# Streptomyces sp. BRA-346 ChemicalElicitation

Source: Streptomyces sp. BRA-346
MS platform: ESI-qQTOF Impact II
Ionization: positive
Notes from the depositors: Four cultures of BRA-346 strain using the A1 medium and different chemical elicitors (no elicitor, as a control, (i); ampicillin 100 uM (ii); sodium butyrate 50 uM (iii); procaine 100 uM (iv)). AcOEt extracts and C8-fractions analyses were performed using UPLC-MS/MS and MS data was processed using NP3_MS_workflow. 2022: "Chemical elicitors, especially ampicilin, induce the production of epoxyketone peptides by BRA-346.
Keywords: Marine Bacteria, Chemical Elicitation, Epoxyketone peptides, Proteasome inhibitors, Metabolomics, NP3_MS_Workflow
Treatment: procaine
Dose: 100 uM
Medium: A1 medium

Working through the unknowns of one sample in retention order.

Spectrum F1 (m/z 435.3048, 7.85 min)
very strong (> 50 %): 399.2836 [C21H39N2O5+]. strong (20–50 %): 208.1536 [C9H22NO4+], 400.2871, 401.2180, 419.2286. medium (5–20 %): 81.0695 [C6H9+], 86.0962 [C5H12N+], 100.1115 [C6H14N+], 109.1006 [C8H13+], 123.1164 [C9H15+], 128.1427 [C8H18N+], 130.1583 [C8H20N+], 154.1220 [C9H16NO+], 168.0418, 196.1322 [C11H18NO2+], 200.2003 [C12H26NO+], 214.1429 [C11H20NO3+], 224.1041, 417.2942 [C21H41N2O6+].
What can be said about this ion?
C21H43N2O7+; most likely C21H42N2O7 as [M+H]+. No structure assigned.

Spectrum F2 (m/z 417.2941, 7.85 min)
very strong (> 50 %): 399.2834 [C21H39N2O5+]. strong (20–50 %): 81.0697 [C6H9+], 86.0954 [C5H12N+], 401.2181. medium (5–20 %): 84.0811 [C5H10N+], 95.0852 [C7H11+], 100.1125 [C6H14N+], 109.1009 [C8H13+], 111.0549 [C5H7N2O+], 123.1172 [C9H15+], 138.1273 [C9H16N+], 154.1227 [C9H16NO+], 155.1178 [C8H15N2O+], 172.1305, 259.1638 [C12H23N2O4+], 275.1148, 381.2751 [C21H37N2O4+], 381.3081, 383.2886, 400.2869. weak (≤ 5 %): 190.1410, 192.1581 [C9H22NO3+].
Annotation?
Ion formula probably C21H41N2O6+. This ion alone may not settle the call.

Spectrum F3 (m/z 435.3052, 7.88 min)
very strong (> 50 %): 399.2841 [C21H39N2O5+]. strong (20–50 %): 208.1536 [C9H22NO4+], 400.2874. medium (5–20 %): 81.0697 [C6H9+], 86.0960 [C5H12N+], 154.1223 [C9H16NO+], 401.2191, 417.2944 [C21H41N2O6+], 419.2296. weak (≤ 5 %): 109.1004 [C8H13+], 172.1325 [C9H18NO2+].
Which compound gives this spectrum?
C21H43N2O7+; most likely C21H42N2O7 as [M+H]+. No structure assigned.

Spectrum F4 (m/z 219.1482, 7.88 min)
very strong (> 50 %): 94.0647 [C6H8N+], 137.0705 [C7H9N2O+], 219.1484 [C13H19N2O+ (precursor)]. medium (5–20 %): 95.0489 [C6H7O+], 105.0444 [C6H5N2+]. weak (≤ 5 %): 95.0676.
Best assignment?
[M+H]+ of C13H18N2O, probably 1-cyclohexyl-3-phenylurea, O=C(Nc1ccccc1)NC1CCCCC1. Likely class: Benzene and substituted derivatives.
Possible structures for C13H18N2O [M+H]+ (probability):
1-cyclohexyl-3-phenylurea, O=C(Nc1ccccc1)NC1CCCCC1: 0.75
not listed: 0.25

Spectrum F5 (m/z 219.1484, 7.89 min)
very strong (> 50 %): 94.0646 [C6H8N+], 137.0706 [C7H9N2O+], 219.1483 [C13H19N2O+ (precursor)]. medium (5–20 %): 95.0485 [C6H7O+], 95.0680, 105.0442 [C6H5N2+]. weak (≤ 5 %): 120.0439 [C7H6NO+].
Best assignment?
[M+H]+ of C13H18N2O, probably 1-cyclohexyl-3-phenylurea, O=C(Nc1ccccc1)NC1CCCCC1. Likely class: Benzene and substituted derivatives.
Possible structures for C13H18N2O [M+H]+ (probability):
1-cyclohexyl-3-phenylurea, O=C(Nc1ccccc1)NC1CCCCC1: 0.76
not listed: 0.24

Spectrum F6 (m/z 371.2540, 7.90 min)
very strong (> 50 %): 84.0805 [C5H10N+], 353.2461. strong (20–50 %): 60.0448 [C2H6NO+], 81.0702 [C6H9+], 91.0546 [C7H7+], 95.0850 [C7H11+], 102.0547 [C4H8NO2+], 109.1011 [C8H13+], 158.1177 [C8H16NO2+], 196.1332 [C11H18NO2+], 214.1430 [C11H20NO3+], 335.2331 [C19H31N2O3+], 371.2573 [C19H35N2O5+ (precursor)]. medium (5–20 %): 93.0701 [C7H9+], 105.0691 [C8H9+], 123.0813 [C8H11O+], 141.0917 [C8H13O2+], 157.1012 [C12H13+], 186.1496 [C10H20NO2+], 209.1285 [C11H17N2O2+], 227.1402, 337.2485.
Identity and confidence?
C19H35N2O5+; most likely C19H34N2O5 as [M+H]+. No structure assigned. A better scan would help confirm this.

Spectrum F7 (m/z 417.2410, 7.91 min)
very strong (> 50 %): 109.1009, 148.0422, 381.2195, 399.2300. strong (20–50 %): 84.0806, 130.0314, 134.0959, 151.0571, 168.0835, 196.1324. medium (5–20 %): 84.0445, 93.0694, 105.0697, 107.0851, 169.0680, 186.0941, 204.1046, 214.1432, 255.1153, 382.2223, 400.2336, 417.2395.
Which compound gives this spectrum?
Losses from the precursor: H2O to 399.2300, 2 H2O to 381.2195. By mass alone: 134.0959 C9H12N+, 109.1009 C8H13+, 107.0851 C8H11+, 105.0697 C8H9+, 93.0694 C7H9+, 84.0806 C5H10N+, 84.0445 C4H6NO+. Ranked ion formulas (unconfirmed): C20H37N2O5S+ 0.29.

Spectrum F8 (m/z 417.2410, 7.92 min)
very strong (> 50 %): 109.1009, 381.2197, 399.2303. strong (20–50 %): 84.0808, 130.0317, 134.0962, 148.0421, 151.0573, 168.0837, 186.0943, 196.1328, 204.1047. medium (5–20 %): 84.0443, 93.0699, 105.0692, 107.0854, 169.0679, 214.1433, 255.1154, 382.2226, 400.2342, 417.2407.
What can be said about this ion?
Losses from the precursor: H2O to 399.2303, 2 H2O to 381.2197. By mass alone: 134.0962 C9H12N+, 109.1009 C8H13+, 107.0854 C8H11+, 105.0692 C8H9+, 93.0699 C7H9+, 84.0808 C5H10N+, 84.0443 C4H6NO+. Ranked ion formulas (unconfirmed): C20H37N2O5S+ 0.28.

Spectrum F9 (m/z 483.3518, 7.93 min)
very strong (> 50 %): 117.0903 [C6H13O2+], 175.1322 [C9H19O3+]. strong (20–50 %): 59.0490 [C3H7O+]. medium (5–20 %): 79.0208, 115.0747 [C6H11O2+], 126.0224, 132.0436, 233.1731 [C12H25O4+], 291.2144 [C15H31O5+], 464.2805. weak (≤ 5 %): 99.0800 [C6H11O+], 118.0924, 216.0658.
Identity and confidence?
[M+H]+ of C24H50O9; best candidate, uncertain: PPG (8), CC(O)COC(C)COC(C)COC(C)COC(C)COC(C)COC(C)COC(C)CO. Likely class: Organooxygen compounds.
Possible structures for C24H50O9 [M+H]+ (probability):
PPG (8), CC(O)COC(C)COC(C)COC(C)COC(C)COC(C)COC(C)COC(C)CO: 0.59
CC(O)COC(C)COC(C)COC(C)COCC(C)OCC(C)OCC(C)OCC(C)O: 0.06
OCCCOCCCOCCCOCCCOCCCOCCCOCCCOCCCO: 0.06
not listed: 0.29

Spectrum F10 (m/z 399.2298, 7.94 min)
very strong (> 50 %): 109.0999 [C8H13+], 381.2193 [C20H33N2O3S+], 383.2885. strong (20–50 %): 81.0697 [C6H9+], 84.0798 [C5H10N+], 151.0572 [C9H11S+], 158.1543 [C9H20NO+], 196.1326 [C11H18NO2+], 365.2778. medium (5–20 %): 86.0975, 87.0553 [C3H7N2O+], 91.0531 [C7H7+], 93.0704 [C7H9+], 105.0682, 106.0861 [C4H12NO2+], 123.1167 [C9H15+], 134.0975, 169.0665 [C9H13OS+], 210.1498 [C12H20NO2+], 214.1419 [C11H20NO3+], 255.1155 [C12H19N2O2S+], 399.2255 [C20H35N2O4S+ (precursor)].
Annotation?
Ion formula probably C20H35N2O4S+.

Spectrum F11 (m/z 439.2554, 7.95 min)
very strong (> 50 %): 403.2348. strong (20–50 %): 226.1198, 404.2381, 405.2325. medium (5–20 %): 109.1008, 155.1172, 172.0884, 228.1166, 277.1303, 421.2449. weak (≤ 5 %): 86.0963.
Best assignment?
Losses from the precursor: 2 H2O to 403.2348. By mass alone: 109.1008 C8H13+.

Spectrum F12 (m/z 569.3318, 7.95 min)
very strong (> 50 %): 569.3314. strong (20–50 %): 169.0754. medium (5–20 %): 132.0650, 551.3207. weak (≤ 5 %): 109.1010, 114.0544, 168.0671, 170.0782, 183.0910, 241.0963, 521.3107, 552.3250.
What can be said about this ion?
Losses from the precursor: H2O to 551.3207. By mass alone: 132.0650 C5H10NO3+, 114.0544 C5H8NO2+, 109.1010 C8H13+. Ranked ion formulas (unconfirmed): C31H45N4O6+ 0.23.

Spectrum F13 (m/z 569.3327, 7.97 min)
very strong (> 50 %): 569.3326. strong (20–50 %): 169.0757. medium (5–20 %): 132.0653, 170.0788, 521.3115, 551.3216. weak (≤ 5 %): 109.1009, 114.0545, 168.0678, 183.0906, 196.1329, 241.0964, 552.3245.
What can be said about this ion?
Losses from the precursor: H2O to 551.3216. By mass alone: 132.0653 C5H10NO3+, 114.0545 C5H8NO2+, 109.1009 C8H13+. Ranked ion formulas (unconfirmed): C34H46N2NaO4+ 0.21.

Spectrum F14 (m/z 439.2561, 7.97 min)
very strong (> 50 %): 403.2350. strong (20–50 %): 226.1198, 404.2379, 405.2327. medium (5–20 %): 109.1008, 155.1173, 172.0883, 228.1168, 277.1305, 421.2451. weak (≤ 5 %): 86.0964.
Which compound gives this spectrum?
Losses from the precursor: 2 H2O to 403.2350. By mass alone: 109.1008 C8H13+.

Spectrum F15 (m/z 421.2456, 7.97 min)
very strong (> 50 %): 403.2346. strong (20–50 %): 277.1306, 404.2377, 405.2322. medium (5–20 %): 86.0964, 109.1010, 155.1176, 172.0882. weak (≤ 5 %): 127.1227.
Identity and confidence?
Losses from the precursor: H2O to 403.2346. By mass alone: 109.1010 C8H13+, 86.0964 C5H12N+.
